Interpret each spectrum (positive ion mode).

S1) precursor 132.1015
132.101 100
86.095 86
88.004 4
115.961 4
Tentatively Leucine, CC(C)CC(N)C(=O)O or a related isomer (C6H13NO2, [M+H]+). Eluted at 649 s.
Structure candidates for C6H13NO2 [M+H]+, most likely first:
- Leucine, CC(C)CC(N)C(=O)O, p=0.52
- Isoleucine, CCC(C)C(N)C(=O)O, p=0.07
- not listed, p=0.41
Peak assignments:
- 132.101 precursor
- 86.095 C5H12N+ (CH2O2 lost)

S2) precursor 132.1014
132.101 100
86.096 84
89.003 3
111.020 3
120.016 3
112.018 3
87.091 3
Tentatively Leucine, CC(C)CC(N)C(=O)O or a related isomer (C6H13NO2, [M+H]+). Class: Carboxylic acids and derivatives. Eluted at 647 s.
Structure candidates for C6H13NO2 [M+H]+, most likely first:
- Leucine, CC(C)CC(N)C(=O)O, p=0.63
- Isoleucine, CCC(C)C(N)C(=O)O, p=0.06
- not listed, p=0.31
Peak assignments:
- 132.101 precursor
- 86.096 C5H12N+ (CH2O2 lost)

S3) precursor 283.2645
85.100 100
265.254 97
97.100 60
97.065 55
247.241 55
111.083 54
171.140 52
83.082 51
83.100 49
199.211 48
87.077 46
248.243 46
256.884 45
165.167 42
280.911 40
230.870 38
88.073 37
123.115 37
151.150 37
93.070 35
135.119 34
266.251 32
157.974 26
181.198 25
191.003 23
Best ion formula, uncertain: C18H35O2+. Much of the strong signal is not assigned to this ion. Eluted at 632 s.

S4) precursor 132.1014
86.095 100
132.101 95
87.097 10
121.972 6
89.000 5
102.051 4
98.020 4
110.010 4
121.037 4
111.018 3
Ion C6H14NO2+, likely [M+H]+ of C6H13NO2; structure open. Class: Carboxylic acids and derivatives. A better scan would help confirm this. Eluted at 638 s.
Structure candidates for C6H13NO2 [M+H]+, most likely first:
- Isoleucine, CCC(C)C(N)C(=O)O, p=0.27
- Leucine, CC(C)CC(N)C(=O)O, p=0.05
- not listed, p=0.68
Peak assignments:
- 132.101 precursor
- 86.095 C5H12N+ (CH2O2 lost)

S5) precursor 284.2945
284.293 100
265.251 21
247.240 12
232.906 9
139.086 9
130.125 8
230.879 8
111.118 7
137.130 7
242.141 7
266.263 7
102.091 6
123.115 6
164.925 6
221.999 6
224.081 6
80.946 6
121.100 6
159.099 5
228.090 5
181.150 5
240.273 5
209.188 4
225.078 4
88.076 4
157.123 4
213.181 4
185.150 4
Best ion formula, uncertain: C18H38NO+. Eluted at 631 s.

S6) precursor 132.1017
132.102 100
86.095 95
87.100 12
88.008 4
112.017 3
Tentatively Leucine, CC(C)CC(N)C(=O)O or a related isomer (C6H13NO2, [M+H]+). Class: Carboxylic acids and derivatives. Eluted at 642 s.
Structure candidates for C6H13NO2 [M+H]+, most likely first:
- Leucine, CC(C)CC(N)C(=O)O, p=0.63
- Isoleucine, CCC(C)C(N)C(=O)O, p=0.06
- not listed, p=0.31
Peak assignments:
- 132.102 precursor
- 86.095 C5H12N+ (CH2O2 lost)

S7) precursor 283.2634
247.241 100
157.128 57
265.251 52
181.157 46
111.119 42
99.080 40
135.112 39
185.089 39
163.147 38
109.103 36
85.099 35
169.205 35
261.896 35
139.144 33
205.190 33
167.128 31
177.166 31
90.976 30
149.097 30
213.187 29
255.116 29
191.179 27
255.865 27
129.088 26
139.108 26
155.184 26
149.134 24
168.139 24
Losses from the precursor: H2O to 265.251, 2 H2O to 247.241. Fragments with one fitting formula: 109.103 C8H13+, 85.099 C6H13+. Eluted at 633 s.

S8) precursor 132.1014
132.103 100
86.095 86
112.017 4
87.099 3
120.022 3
Ion formula C6H14NO2+; adduct and structure open. A better scan would help confirm this. Eluted at 651 s.

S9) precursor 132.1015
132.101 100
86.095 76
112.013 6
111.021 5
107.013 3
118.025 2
Ion C6H14NO2+, likely [M+H]+ of C6H13NO2; structure open. Class: Carboxylic acids and derivatives. A better scan would help confirm this. Eluted at 648 s.
Structure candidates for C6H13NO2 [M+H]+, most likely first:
- Leucine, CC(C)CC(N)C(=O)O, p=0.47
- Isoleucine, CCC(C)C(N)C(=O)O, p=0.06
- not listed, p=0.47
Peak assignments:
- 132.101 precursor
- 86.095 C5H12N+ (CH2O2 lost)

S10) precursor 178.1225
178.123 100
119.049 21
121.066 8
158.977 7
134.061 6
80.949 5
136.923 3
Ion C11H16NO+, likely [M+H]+ of C11H15NO; structure open. Eluted at 636 s.
Structure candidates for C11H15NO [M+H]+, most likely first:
- 5-methoxy-1,2,3,4-tetrahydronaphthalen-1-amine, COc1cccc2c1CCCC2N, p=0.13
- not listed, p=0.87
Peak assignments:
- 178.123 precursor
- 134.061 C8H8NO+ (C3H8 lost)
- 121.066 C8H9O+ (C3H7N lost)
- 119.049 C8H7O+ (C3H9N lost)

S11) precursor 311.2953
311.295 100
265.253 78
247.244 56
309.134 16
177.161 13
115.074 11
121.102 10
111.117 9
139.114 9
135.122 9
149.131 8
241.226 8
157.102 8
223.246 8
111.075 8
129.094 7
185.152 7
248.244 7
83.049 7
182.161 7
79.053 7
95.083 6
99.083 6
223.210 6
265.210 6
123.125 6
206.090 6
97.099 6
Ion C20H39O2+, likely [M+H]+ of C20H38O2; structure open. Class: Fatty Acyls. Eluted at 630 s.
Peak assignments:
- 311.295 precursor
- 265.253 C18H33O+ (C2H6O lost)
- 247.244 C18H31+ (C2H8O2 lost)
- 185.152 C11H21O2+
- 121.102 C9H13+
- 115.074 C6H11O2+
- 111.117 C8H15+
- 83.049 C5H7O+
- 79.053 C6H7+

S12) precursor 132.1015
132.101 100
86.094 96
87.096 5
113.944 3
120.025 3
Ion formula C6H14NO2+; adduct and structure open. Eluted at 650 s.

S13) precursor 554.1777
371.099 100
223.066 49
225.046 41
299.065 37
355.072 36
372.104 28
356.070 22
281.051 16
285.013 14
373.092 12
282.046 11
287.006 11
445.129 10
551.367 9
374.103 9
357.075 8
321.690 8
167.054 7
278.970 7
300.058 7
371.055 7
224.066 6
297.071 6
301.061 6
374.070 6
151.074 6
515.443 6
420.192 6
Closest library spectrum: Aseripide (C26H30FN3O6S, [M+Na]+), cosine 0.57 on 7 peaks; too weak to name it. Eluted at 631 s.

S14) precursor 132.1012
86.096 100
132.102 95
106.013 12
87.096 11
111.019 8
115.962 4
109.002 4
Ion C6H14NO2+, likely [M+H]+ of C6H13NO2; structure open. Class: Carboxylic acids and derivatives. A better scan would help confirm this. Eluted at 653 s.
Structure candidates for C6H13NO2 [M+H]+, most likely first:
- Leucine, CC(C)CC(N)C(=O)O, p=0.47
- Isoleucine, CCC(C)C(N)C(=O)O, p=0.06
- not listed, p=0.47
Peak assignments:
- 132.102 precursor
- 86.096 C5H12N+ (CH2O2 lost)

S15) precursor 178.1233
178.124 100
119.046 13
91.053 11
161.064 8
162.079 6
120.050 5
Best ion formula, uncertain: C11H16NO+. Eluted at 633 s.

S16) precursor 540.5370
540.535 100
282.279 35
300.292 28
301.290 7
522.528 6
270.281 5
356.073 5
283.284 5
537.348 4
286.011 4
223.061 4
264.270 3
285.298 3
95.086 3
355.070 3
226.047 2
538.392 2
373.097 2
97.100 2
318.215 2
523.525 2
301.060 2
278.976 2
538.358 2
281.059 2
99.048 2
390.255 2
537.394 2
Best ion formula, uncertain: C34H70NO3+. A better scan would help confirm this. Eluted at 632 s.
Peak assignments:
- 540.535 precursor
- 522.528 C34H68NO2+ (H2O lost)
- 300.292 C18H38NO2+
- 282.279 C18H36NO+
- 270.281 C17H36NO+
- 264.270 C18H34N+
- 97.100 C7H13+
- 95.086 C7H11+

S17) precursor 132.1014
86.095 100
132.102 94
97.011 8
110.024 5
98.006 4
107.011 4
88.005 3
Tentatively Leucine, CC(C)CC(N)C(=O)O or a related isomer (C6H13NO2, [M+H]+). Class: Carboxylic acids and derivatives. Eluted at 645 s.
Structure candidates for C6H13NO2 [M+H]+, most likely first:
- Leucine, CC(C)CC(N)C(=O)O, p=0.52
- Isoleucine, CCC(C)C(N)C(=O)O, p=0.07
- not listed, p=0.41
Peak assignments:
- 132.102 precursor
- 86.095 C5H12N+ (CH2O2 lost)

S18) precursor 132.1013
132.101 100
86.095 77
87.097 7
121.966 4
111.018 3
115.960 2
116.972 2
[M+H]+ of C6H13NO2; probably Leucine, CC(C)CC(N)C(=O)O or a near isomer. Class: Carboxylic acids and derivatives. Eluted at 644 s.
Structure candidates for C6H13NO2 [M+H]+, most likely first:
- Leucine, CC(C)CC(N)C(=O)O, p=0.71
- Isoleucine, CCC(C)C(N)C(=O)O, p=0.05
- not listed, p=0.24
Peak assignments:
- 132.101 precursor
- 86.095 C5H12N+ (CH2O2 lost)

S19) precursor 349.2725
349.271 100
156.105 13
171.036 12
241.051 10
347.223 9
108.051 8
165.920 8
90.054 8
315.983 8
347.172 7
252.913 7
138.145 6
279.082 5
Best ion formula, uncertain: C22H37O3+. A better scan would help confirm this. Eluted at 638 s.

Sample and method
Organism: Mus musculus
MS platform: maXis
Preparation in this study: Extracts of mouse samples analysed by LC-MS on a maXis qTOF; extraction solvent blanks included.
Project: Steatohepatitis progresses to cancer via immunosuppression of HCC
